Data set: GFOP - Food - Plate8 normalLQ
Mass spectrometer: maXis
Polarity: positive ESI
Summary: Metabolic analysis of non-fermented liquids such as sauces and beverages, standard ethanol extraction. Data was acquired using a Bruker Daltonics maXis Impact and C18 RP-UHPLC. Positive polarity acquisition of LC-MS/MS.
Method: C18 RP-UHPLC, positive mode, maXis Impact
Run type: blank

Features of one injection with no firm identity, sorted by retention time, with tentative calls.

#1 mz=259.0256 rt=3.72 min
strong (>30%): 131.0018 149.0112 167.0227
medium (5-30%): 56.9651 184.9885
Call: Reads as metal adduct ion. (p = 0.82)

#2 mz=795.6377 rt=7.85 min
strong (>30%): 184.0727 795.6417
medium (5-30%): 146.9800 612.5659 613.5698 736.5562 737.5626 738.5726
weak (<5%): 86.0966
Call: Ion formula probably C44H89N2NaO6P+. (p = 0.90).
Assigned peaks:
795.6417 = precursor
738.5726 = C41H82NNaO6P+ (loss of C3H7N)
86.0966 = C5H12N+

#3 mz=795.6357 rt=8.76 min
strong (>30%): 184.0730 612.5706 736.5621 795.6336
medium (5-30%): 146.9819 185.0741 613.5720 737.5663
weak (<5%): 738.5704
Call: Ion formula probably C44H89N2NaO6P+. (p = 0.90).
Assigned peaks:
795.6336 = precursor
736.5621 = C41H80NNaO6P+ (loss of C3H9N)
146.9819 = C2H5NaO4P+

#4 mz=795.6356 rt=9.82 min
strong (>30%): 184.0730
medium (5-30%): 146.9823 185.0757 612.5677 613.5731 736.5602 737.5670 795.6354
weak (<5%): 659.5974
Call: Ion formula probably C44H89N2NaO6P+. (p = 0.90).
Assigned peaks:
795.6354 = precursor
736.5602 = C41H80NNaO6P+ (loss of C3H9N)
146.9823 = C2H5NaO4P+

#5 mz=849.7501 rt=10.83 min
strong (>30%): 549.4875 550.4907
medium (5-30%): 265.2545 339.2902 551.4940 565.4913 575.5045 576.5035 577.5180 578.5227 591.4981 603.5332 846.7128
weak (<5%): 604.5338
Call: Ion formula probably C53H101O7+.
Assigned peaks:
603.5332 = C39H71O4+
591.4981 = C37H67O5+
577.5180 = C37H69O4+
575.5045 = C37H67O4+
549.4875 = C35H65O4+
339.2902 = C21H39O3+

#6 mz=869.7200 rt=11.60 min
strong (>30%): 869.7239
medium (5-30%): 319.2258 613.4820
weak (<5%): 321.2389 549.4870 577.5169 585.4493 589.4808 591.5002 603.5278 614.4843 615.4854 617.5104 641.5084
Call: Ion formula probably C53H98NaO7+.
Assigned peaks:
869.7239 = precursor
641.5084 = C39H70NaO5+
613.4820 = C37H66NaO5+
591.5002 = C37H67O5+
585.4493 = C35H62NaO5+
321.2389 = C18H34NaO3+
